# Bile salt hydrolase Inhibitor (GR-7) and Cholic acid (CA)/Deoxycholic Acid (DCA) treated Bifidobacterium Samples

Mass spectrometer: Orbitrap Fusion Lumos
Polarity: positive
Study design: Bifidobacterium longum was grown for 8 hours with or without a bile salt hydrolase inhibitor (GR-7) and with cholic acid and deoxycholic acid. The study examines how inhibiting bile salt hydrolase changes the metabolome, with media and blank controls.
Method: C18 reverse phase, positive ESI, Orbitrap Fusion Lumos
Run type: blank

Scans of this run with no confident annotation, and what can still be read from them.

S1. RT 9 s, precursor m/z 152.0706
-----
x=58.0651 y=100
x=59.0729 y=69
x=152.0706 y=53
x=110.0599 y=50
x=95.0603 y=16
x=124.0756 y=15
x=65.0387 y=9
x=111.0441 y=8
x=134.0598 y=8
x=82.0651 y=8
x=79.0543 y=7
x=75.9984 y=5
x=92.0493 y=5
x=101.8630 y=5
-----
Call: The ion is C8H10NO2+.

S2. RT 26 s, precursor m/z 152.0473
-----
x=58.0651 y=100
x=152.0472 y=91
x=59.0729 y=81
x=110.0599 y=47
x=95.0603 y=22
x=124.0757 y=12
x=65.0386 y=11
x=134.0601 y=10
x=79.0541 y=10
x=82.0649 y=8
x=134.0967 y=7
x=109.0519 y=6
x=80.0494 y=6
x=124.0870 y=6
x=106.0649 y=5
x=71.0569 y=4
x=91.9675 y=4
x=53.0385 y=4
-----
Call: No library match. Formula: undetermined. Low-mass fragments fit 80.0494 C5H6N+, 79.0541 C6H7+, 58.0651 C3H8N+.

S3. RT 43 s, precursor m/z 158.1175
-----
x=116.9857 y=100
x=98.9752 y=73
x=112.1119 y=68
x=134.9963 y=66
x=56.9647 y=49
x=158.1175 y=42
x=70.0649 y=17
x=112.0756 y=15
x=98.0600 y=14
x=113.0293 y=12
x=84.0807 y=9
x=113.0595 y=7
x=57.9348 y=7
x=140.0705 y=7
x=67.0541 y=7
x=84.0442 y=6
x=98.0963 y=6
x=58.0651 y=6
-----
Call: C8H16NO2+; most likely C8H15NO2 as [M+H]+. No structure assigned. Some main peaks are unassigned, so the spectrum may be mixed.

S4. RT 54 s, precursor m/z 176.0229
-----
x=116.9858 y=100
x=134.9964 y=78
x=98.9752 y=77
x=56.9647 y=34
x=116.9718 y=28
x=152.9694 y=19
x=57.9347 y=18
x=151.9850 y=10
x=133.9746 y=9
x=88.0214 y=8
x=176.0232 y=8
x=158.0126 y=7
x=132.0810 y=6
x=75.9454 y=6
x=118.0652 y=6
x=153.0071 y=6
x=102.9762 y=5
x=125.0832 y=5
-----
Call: Reads as inorganic or metal-containing ion. (p = 0.80)

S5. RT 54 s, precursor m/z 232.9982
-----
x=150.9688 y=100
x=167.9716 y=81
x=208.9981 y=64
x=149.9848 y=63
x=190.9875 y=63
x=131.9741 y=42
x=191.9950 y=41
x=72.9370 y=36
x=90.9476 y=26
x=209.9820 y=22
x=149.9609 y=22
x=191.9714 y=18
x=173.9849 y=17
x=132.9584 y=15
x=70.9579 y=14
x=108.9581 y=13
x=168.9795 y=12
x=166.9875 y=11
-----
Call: Reads as inorganic or metal-containing ion. (p = 0.80)

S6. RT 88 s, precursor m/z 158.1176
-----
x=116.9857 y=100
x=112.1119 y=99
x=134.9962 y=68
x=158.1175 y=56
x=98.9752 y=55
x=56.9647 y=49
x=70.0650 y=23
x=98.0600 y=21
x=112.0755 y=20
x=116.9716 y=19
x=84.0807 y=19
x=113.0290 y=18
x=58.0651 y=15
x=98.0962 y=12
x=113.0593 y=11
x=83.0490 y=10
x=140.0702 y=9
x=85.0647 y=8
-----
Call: C8H16NO2+; most likely C8H15NO2 as [M+H]+. No structure assigned.

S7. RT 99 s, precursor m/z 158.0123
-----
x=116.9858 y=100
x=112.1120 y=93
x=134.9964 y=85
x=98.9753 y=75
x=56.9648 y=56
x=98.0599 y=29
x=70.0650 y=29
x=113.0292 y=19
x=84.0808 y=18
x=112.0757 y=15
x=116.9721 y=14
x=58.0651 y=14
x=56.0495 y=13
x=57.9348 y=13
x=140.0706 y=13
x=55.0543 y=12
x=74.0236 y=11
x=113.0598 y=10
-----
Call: Reads as calcium adduct ion (CaC4H8NO3+). (p = 0.71)

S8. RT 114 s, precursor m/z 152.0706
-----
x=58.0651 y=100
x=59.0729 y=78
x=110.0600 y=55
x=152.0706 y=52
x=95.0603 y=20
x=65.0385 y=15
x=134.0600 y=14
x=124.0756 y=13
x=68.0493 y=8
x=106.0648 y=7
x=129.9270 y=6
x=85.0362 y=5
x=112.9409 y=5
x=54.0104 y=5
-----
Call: The ion is C8H10NO2+.

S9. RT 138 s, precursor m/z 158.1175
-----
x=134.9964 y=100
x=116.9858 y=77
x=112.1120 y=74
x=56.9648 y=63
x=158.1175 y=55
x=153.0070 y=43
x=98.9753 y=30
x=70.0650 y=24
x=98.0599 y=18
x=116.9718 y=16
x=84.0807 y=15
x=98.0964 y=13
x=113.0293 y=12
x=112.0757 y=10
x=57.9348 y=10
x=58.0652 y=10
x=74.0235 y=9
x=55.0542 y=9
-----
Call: C8H16NO2+; most likely C8H15NO2 as [M+H]+. No structure assigned. Some main peaks are unassigned, so the spectrum may be mixed.

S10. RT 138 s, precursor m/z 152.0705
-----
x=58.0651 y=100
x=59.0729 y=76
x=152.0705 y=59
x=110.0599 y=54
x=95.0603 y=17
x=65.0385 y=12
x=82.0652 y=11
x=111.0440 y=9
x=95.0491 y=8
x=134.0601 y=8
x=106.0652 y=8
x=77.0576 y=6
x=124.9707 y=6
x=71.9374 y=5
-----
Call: The ion is C8H10NO2+.

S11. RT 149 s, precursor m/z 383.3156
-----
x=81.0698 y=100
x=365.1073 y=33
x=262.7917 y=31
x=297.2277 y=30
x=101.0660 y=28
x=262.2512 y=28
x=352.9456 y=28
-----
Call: The ion is C23H43O4+. A better scan would help confirm this.

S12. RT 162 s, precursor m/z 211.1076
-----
x=211.1077 y=100 = C10H15N2O3+ precursor
x=70.0651 y=48 = C4H8N+
x=98.0600 y=14 = C5H8NO+
x=114.0550 y=14 = C5H8NO2+
x=163.1858 y=9
x=91.0543 y=9 = C7H7+
x=80.9253 y=8
-----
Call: C10H15N2O3+; most likely C10H14N2O3 as [M+H]+. No structure assigned. (p = 0.84).
Possible structures for C10H14N2O3 [M+H]+ (probability): Cyclic-Pro-hyp, O=C1C2CC(O)CN2C(=O)C2CCCN12, p=0.31 | C=CCC1C(=O)N2CCCC2C(=O)N1O, p=0.06 | none of these, p=0.63

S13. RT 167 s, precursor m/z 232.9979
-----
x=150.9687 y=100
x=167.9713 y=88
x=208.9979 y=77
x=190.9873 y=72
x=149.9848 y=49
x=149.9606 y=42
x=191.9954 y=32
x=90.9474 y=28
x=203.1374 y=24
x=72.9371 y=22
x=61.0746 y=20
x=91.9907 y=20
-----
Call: Reads as inorganic or metal-containing ion. (p = 0.80)

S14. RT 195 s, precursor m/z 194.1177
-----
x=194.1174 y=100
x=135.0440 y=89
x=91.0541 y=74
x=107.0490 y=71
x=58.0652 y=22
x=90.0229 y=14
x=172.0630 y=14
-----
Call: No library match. Tentative formulas, best first: C11H16NO2+ (score 0.68, explains 81%). The first would be C11H15NO2 as [M+H]+. If C11H16NO2+: peaks explained: 135.0440 C8H7O2+, 107.0490 C7H7O+, 91.0541 C7H7+, 58.0652 C3H8N+. Precursor loses C3H9N to 135.0440.

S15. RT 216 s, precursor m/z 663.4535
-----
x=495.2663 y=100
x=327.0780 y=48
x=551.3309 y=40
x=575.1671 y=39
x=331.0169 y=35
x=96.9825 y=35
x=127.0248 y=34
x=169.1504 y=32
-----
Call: Tentative composition C42H64O4P+.

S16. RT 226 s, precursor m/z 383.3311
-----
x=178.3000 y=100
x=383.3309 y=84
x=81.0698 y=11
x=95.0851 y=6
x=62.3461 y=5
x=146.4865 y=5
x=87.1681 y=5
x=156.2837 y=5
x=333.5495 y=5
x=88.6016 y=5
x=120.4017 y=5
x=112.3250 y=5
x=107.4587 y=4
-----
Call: The ion is C27H43O+. A better scan would help confirm this. Some main peaks are unassigned, so the spectrum may be mixed.

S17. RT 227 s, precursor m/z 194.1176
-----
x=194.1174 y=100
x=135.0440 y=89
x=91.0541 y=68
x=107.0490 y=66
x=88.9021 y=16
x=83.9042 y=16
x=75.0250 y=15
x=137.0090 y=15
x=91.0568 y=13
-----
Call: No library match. Tentative formulas, best first: C11H16NO2+ (score 0.52, explains 57%). The first would be C11H15NO2 as [M+H]+. If C11H16NO2+: main product ions: 135.0440 C8H7O2+, 107.0490 C7H7O+, 91.0541 C7H7+. Precursor loses C3H9N to 135.0440.

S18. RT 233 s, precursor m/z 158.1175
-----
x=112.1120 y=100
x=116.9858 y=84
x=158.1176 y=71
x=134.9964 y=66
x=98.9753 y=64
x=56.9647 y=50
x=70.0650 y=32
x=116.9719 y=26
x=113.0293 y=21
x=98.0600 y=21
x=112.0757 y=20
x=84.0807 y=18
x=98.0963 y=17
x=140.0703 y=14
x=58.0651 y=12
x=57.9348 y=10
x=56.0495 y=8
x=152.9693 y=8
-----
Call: C8H16NO2+; most likely C8H15NO2 as [M+H]+. No structure assigned.

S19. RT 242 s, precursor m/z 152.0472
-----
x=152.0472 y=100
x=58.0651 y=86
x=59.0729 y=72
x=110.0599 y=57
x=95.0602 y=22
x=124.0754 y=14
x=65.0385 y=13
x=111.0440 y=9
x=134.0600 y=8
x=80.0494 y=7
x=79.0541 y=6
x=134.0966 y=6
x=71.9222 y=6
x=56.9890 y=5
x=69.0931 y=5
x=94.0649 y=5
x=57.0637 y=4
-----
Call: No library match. Formula: undetermined. Low-mass fragments fit 111.0440 C6H7O2+, 80.0494 C5H6N+, 79.0541 C6H7+, 58.0651 C3H8N+.

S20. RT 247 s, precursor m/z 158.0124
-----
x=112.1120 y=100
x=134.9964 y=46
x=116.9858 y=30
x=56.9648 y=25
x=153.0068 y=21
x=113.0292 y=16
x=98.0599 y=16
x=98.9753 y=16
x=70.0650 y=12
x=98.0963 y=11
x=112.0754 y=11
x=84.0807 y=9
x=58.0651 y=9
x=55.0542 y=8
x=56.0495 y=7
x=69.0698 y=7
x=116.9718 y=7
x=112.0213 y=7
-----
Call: Reads as calcium adduct ion (CaC4H8NO3+). (p = 0.71)

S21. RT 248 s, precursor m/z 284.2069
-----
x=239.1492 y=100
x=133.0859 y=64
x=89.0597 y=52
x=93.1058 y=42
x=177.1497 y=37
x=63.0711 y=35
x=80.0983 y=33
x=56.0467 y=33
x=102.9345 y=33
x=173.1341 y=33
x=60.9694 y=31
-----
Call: Tentative composition C12H30NO6+. This spectrum alone may not be enough to confirm it.

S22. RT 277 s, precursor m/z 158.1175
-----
x=112.1119 y=100 = C7H14N+
x=158.1174 y=56 = C8H16NO2+ precursor
x=116.9857 y=37
x=134.9963 y=30
x=98.9752 y=25
x=56.9647 y=18
x=98.0599 y=18 = C5H8NO+
x=98.0963 y=13 = C6H12N+
x=70.0650 y=13 = C4H8N+
x=116.9717 y=9
x=84.0807 y=9 = C5H10N+
x=58.0651 y=8 = C3H8N+
x=116.0706 y=7 = C5H10NO2+
x=140.0704 y=7
x=113.0297 y=7
x=112.0756 y=7 = C6H10NO+
x=56.0495 y=7 = C3H6N+
x=55.0543 y=6 = C4H7+
-----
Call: C8H16NO2+; most likely C8H15NO2 as [M+H]+. No structure assigned. (p = 0.82)

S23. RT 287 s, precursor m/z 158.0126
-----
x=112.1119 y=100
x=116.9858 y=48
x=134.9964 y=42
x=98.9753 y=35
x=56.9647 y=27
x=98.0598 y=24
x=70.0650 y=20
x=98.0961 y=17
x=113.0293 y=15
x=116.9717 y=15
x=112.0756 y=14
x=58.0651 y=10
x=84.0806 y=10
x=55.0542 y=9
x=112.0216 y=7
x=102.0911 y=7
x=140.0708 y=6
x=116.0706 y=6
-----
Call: Reads as calcium adduct ion (CaC4H8NO3+). (p = 0.71)

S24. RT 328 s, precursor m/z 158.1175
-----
x=112.1119 y=100 = C7H14N+
x=158.1175 y=55 = C8H16NO2+ precursor
x=116.9858 y=30
x=134.9962 y=25
x=98.0599 y=20 = C5H8NO+
x=98.9752 y=19
x=70.0650 y=18 = C4H8N+
x=116.9716 y=14
x=98.0962 y=14 = C6H12N+
x=56.9648 y=13
x=113.0293 y=13
x=84.0808 y=10 = C5H10N+
x=57.9348 y=7
x=58.0651 y=7 = C3H8N+
x=112.0757 y=6 = C6H10NO+
x=140.0706 y=6
x=116.0705 y=6 = C5H10NO2+
x=55.0543 y=5 = C4H7+
-----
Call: C8H16NO2+; most likely C8H15NO2 as [M+H]+. No structure assigned. (p = 0.82)

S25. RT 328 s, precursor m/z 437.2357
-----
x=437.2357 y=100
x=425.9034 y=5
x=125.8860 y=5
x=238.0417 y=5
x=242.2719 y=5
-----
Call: The ion is C18H38NaO10+. Another ion of the same compound would help confirm this.
